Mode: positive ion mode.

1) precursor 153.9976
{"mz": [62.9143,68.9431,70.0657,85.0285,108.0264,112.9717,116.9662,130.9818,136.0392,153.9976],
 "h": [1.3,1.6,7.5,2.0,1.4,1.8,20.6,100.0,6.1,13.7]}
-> Reads as inorganic or metal-containing ion. (p = 0.80). Retention 0.7 min.

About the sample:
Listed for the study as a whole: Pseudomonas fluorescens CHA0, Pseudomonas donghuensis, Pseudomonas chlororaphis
Instrument: Q Exactive HF
Preparation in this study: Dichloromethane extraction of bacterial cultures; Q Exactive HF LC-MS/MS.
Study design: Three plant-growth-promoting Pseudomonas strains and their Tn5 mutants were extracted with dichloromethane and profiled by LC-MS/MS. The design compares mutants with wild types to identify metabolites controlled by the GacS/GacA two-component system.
Extract: dichloromethane
Study: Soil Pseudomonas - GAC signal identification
